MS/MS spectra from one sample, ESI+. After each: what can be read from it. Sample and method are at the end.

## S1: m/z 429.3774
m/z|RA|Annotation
81.0728|43|
95.0876|59|C7H11+
107.0874|35|C8H11+
109.1023|46|C8H13+
119.0875|31|C9H11+
121.1024|28|C9H13+
123.1184|43|C9H15+
131.0872|23|C10H11+
133.1022|49|C10H13+
135.1183|57|C10H15+
137.1339|35|C10H17+
145.1021|29|C11H13+
147.1191|47|C11H15+
149.0987|26|
149.1341|35|C11H17+
157.1026|52|C12H13+
159.1195|72|
161.0968|32|C11H13O+
163.1146|40|
163.1503|24|C12H19+
173.1344|30|C13H17+
175.1131|108|C12H15O+
177.1299|30|C12H17O+
185.1355|24|C14H17+
197.1351|29|C15H17+
201.1309|25|
211.1497|27|C16H19+
213.1666|30|C16H21+
229.1611|24|C16H21O+
253.1967|27|
271.2103|26|
393.3584|90|
394.3600|28|
411.3670|192|C29H47O+
412.3710|77|
429.3771|999|C29H49O2+ (precursor)
Assignment: [M+H]+ of C29H48O2; a weak lead is CCC(CCC(C)C1CCC2C3C(=O)C=C4CC(O)CCC4(C)C3CCC12C)C(C)C or something close to it. Likely class: Steroids and steroid derivatives. Elutes at 9.4 min.
Possible structures for C29H48O2 [M+H]+ (probability): CCC(CCC(C)C1CCC2C3C(=O)C=C4CC(O)CCC4(C)C3CCC12C)C(C)C (0.35); CCC(CCC(C)C1CCC2C3C(C=O)=C4CC(O)CCC4(C)C3CCC12C)C(C)C (0.07); Stigmastane-3,6-dione, CCC(CCC(C)C1CCC2C3CC(=O)C4CC(=O)CCC4(C)C3CCC12C)C(C)C (0.05); not listed (0.53)

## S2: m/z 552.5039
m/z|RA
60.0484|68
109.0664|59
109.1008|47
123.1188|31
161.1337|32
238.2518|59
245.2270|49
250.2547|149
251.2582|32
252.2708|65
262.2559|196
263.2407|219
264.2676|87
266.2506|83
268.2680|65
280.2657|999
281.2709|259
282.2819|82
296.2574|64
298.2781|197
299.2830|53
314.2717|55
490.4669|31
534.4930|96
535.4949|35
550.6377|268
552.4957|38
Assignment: Candidate ion formulas, none certain: C34H66NO4+ (score 0.72, explains 86%). The first would be C34H65NO4 as [M+H]+. Under C34H66NO4+: fragments: 534.4930 C34H64NO3+, 314.2717 C18H36NO3+, 298.2781 C18H36NO2+, 296.2574 C18H34NO2+, 282.2819 C18H36NO+, 280.2657 C18H34NO+, 266.2506 C17H32NO+, 264.2676 C18H34N+, 263.2407 C18H31O+, 262.2559 C18H32N+, 252.2708 C17H34N+, 250.2547 C17H32N+, 245.2270 C18H29+, 238.2518 C16H32N+, 109.1008 C8H13+, 109.0664 C7H9O+. Elutes at 9.5 min.

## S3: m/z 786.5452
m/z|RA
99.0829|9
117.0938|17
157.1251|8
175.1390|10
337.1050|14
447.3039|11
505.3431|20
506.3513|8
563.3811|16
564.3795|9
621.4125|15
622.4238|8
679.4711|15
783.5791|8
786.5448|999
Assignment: Best ion formula, uncertain: C44H78NNaO7P+. Another ion of the same compound would help confirm this. Elutes at 9.6 min.

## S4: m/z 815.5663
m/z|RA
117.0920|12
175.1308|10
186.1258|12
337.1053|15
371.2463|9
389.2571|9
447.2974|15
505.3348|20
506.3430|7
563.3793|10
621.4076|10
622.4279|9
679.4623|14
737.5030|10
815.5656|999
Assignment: Best ion formula, uncertain: C46H81NaO8P+. Another ion of the same compound would help confirm this. Elutes at 9.8 min.

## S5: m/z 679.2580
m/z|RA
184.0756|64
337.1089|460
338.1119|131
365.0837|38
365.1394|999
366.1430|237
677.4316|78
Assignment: Candidate ion formulas, none certain: C33H43O15+ (score 0.24, explains 91%); C40H39O10+ (score 0.13, explains 91%). Elutes at 9.9 min.

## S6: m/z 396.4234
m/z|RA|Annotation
144.1398|142|C8H18NO+
380.3871|51|C25H50NO+
396.4229|999|C26H54NO+ (precursor)
Assignment: [M+H]+ of C26H53NO; probably N-octadecyloctanamide, CCCCCCCCCCCCCCCCCCNC(=O)CCCCCCC or a near isomer. Likely class: Fatty Acyls. This scan alone may not settle the call. Elutes at 10.3 min.
Possible structures for C26H53NO [M+H]+ (probability): N-octadecyloctanamide, CCCCCCCCCCCCCCCCCCNC(=O)CCCCCCC (0.72); not listed (0.28)

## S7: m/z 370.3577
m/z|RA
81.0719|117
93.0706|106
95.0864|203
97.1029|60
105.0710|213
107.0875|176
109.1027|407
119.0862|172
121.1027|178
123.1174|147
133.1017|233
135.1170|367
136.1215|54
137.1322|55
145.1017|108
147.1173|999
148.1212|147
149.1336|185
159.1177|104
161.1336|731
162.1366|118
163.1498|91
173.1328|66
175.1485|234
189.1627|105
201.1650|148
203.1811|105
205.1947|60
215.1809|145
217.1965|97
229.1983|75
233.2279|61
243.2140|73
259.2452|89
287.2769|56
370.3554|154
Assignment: Low-mass fragments fit 163.1498 C12H19+, 121.1027 C9H13+, 109.1027 C8H13+, 107.0875 C8H11+, 97.1029 C7H13+, 81.0719 C6H9+. Elutes at 10.4 min.

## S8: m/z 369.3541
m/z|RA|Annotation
81.0724|128|
91.0556|68|C7H7+
93.0702|89|C7H9+
95.0871|269|C7H11+
105.0714|140|C8H9+
107.0869|162|C8H11+
109.1022|359|C8H13+
119.0864|178|C9H11+
121.1022|134|C9H13+
123.1178|177|C9H15+
133.1015|305|C10H13+
135.1178|356|C10H15+
137.1309|58|
145.1030|58|C11H13+
147.1179|999|C11H15+
148.1213|143|
149.1332|221|C11H17+
159.1181|98|C12H15+
161.1337|590|C12H17+
162.1369|80|
163.1495|85|C12H19+
173.1343|91|C13H17+
175.1495|298|C13H19+
187.1486|76|C14H19+
189.1647|79|C14H21+
193.1951|60|C14H25+
201.1645|88|C15H21+
203.1809|72|C15H23+
215.1805|154|C16H23+
217.1959|49|C16H25+
229.1968|59|C17H25+
243.2118|87|C18H27+
257.2263|50|C19H29+
259.2434|59|C19H31+
287.2745|53|C21H35+
369.3531|511|C27H45+ (precursor)
Assignment: Composition C27H45+; not identified further. Likely class: Steroids and steroid derivatives. This scan alone may not settle the call. Elutes at 10.4 min.

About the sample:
Sample origin: Homo sapiens
Acquired on: maXis
Preparation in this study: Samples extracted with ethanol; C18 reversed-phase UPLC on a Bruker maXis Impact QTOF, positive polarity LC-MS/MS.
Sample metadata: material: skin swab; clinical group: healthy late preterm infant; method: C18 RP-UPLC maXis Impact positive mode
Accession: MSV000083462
